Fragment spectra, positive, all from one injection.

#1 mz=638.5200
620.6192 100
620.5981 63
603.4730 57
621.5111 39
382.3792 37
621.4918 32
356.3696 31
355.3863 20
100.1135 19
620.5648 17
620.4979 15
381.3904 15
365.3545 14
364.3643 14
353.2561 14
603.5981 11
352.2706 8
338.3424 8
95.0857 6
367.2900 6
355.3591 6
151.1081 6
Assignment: Losses from the precursor: NH3 to 621.4918. Fragments with one fitting formula: 100.1135 C6H14N+. RT = 669 s

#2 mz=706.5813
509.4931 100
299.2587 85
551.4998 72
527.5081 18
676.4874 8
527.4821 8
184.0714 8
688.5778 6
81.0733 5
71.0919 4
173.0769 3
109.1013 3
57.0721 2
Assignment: Tentative composition C44H77NNaO4+. This ion alone may not settle the call. Estimated probability 0.74. RT = 672 s.
Annotated peaks: 509.4931 = C33H65O3+; 299.2587 = C18H35O3+

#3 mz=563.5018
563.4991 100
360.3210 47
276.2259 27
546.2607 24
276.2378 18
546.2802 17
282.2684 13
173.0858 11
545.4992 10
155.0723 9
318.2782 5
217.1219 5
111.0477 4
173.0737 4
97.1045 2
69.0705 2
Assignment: Tentative composition C36H67O4+. This ion alone may not settle the call. RT = 674 s

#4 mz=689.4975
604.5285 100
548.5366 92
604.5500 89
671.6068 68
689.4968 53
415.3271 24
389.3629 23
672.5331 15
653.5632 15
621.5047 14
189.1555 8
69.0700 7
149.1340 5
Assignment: Fragments with one fitting formula: 149.1340 C11H17+, 69.0700 C5H9+. RT = 683 s

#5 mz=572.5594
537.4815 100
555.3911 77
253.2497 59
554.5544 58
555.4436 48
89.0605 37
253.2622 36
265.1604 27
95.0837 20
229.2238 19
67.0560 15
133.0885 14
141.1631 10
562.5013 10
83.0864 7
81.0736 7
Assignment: Fragments with one fitting formula: 141.1631 C10H21+, 89.0605 C4H9O2+, 83.0864 C6H11+. Commonly read as 89.0605 (polyethylene glycol unit), though other structures fit. RT = 691 s

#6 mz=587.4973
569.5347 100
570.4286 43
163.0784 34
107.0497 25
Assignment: Tentative composition C36H68NaO4+. This ion alone may not settle the call. RT = 699 s

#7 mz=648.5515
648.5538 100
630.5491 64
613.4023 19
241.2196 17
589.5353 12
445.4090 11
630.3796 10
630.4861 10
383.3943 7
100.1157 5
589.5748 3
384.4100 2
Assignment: The ion is C38H75NNaO5+. This ion alone may not settle the call. RT = 700 s

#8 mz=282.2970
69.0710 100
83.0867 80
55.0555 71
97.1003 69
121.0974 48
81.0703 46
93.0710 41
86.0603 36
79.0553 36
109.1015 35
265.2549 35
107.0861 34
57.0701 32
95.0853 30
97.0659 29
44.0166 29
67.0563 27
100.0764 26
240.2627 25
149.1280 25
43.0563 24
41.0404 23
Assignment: Fragments with one fitting formula: 81.0703 C6H9+, 79.0553 C6H7+, 69.0710 C5H9+, 57.0701 C4H9+, 55.0555 C4H7+. RT = 701 s

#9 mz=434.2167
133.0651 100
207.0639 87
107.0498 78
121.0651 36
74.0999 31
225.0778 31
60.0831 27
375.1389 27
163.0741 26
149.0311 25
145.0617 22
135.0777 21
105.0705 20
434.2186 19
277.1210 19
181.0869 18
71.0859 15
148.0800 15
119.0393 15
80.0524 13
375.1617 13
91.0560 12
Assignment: Fragments with one fitting formula: 105.0705 C8H9+, 71.0859 C5H11+. RT = 703 s

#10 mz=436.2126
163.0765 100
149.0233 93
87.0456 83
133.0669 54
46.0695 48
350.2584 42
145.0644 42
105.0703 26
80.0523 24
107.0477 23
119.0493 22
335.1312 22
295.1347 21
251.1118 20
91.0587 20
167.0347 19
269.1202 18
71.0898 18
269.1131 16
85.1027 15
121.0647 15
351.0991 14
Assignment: Tentative composition C26H30NO5+. Estimated probability 0.64. RT = 705 s.
Annotated peaks: 295.1347 = C19H19O3+; 167.0347 = C8H7O4+; 163.0765 = C10H11O2+; 149.0233 = C8H5O3+; 145.0644 = C10H9O+; 121.0647 = C8H9O+; 119.0493 = C8H7O+; 105.0703 = C8H9+; 87.0456 = C4H7O2+; 85.1027 = C6H13+

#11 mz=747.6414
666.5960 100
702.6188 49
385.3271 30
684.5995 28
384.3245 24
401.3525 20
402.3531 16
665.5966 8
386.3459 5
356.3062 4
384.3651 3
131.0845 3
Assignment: Losses from the precursor: CH3NO to 702.6188. Formula candidates: C42H88N2O6P+ (score 0.09, explains 96%). RT = 718 s

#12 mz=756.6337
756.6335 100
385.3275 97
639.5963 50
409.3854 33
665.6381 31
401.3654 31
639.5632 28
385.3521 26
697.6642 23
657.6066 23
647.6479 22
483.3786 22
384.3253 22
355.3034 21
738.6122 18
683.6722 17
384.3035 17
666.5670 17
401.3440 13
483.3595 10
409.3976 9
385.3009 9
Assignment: Formula candidates: C44H87NO6P+ (score 0.15, explains 91%). RT = 718 s

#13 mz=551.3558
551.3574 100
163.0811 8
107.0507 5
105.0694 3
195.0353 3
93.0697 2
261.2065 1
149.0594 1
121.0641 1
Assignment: Ion C29H52NaO8+, likely [M+Na]+ of C29H52O8; structure open. This ion alone may not settle the call. Estimated probability 0.84. RT = 748 s.
Annotated peaks: 551.3574 = C29H52NaO8+ precursor; 261.2065 = C14H29O4+; 149.0594 = C9H9O2+; 107.0507 = C7H7O+; 105.0694 = C8H9+; 93.0697 = C7H9+

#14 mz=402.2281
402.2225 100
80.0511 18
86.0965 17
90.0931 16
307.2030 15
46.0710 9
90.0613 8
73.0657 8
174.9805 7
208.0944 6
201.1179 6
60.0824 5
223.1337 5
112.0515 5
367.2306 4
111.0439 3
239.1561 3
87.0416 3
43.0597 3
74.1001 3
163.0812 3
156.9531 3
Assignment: Fragments with one fitting formula: 90.0931 C4H12NO+, 86.0965 C5H12N+, 80.0511 C5H6N+, 60.0824 C3H10N+. Commonly read as 86.0965 (leucine or isoleucine immonium), though other structures fit. RT = 749 s

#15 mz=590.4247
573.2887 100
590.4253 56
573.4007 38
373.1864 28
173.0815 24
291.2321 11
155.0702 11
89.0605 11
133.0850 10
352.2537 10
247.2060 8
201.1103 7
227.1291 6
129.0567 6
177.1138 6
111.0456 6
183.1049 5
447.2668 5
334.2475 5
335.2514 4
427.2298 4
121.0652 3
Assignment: Losses from the precursor: NH3 to 573.4007. Fragments with one fitting formula: 111.0456 C6H7O2+, 89.0605 C4H9O2+. RT = 766 s

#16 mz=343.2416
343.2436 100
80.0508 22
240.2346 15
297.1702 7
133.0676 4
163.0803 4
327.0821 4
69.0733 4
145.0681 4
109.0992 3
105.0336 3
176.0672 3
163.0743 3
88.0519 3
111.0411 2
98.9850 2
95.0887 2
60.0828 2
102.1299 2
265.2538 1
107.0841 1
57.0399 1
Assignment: Fragments with one fitting formula: 80.0508 C5H6N+. Formula candidates: C18H35N2O2S+ (score 0.11, explains 58%). RT = 766 s

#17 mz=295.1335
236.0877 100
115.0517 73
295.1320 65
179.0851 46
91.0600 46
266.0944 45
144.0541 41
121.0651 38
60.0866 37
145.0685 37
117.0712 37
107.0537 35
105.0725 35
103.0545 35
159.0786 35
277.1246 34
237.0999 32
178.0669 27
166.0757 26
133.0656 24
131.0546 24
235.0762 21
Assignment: Losses from the precursor: H2O to 277.1246. Fragments with one fitting formula: 117.0712 C9H9+. RT = 767 s

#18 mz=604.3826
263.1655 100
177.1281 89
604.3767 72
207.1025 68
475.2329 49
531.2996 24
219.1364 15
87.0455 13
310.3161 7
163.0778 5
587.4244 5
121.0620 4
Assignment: Fragments with one fitting formula: 87.0455 C4H7O2+. Formula candidates: C32H55NNaO8+ (score 0.18, explains 85%). RT = 771 s

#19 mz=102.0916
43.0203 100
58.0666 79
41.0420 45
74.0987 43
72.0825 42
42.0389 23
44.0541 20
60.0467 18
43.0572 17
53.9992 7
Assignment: The ion is C5H12NO+. RT = 772 s

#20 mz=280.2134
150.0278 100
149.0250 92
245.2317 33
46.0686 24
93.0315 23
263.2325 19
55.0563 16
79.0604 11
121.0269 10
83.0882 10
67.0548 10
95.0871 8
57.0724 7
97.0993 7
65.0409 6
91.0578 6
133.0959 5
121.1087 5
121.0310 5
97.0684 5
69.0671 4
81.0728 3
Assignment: Fragments with one fitting formula: 95.0871 C7H11+, 67.0548 C5H7+. RT = 795 s

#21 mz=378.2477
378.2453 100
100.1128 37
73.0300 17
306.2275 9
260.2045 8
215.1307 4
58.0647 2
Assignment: Formula candidates: C22H36NO2S+ (score 0.65, explains 100%). If right, neutral C22H35NO2S, [M+H]+. Under C22H36NO2S+: main product ions: 306.2275 C19H32NS+, 260.2045 C14H30NOS+, 100.1128 C6H14N+, 73.0300 C3H5O2+, 58.0647 C3H8N+. RT = 801 s

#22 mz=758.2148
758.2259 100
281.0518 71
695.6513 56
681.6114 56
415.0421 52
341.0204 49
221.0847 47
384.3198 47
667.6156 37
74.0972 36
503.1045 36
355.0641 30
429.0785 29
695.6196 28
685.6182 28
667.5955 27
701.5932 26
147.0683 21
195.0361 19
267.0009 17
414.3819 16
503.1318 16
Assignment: Fragments with one fitting formula: 74.0972 C4H12N+. RT = 802 s

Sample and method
Source given for the study: unidentified soil organisms
Instrument: TripleTOF 5600
Material: soil
Method: positive mode, TripleTOF 5600
Title: Nitrogen deposition soil samples
Tags: untargeted soil metabolomics
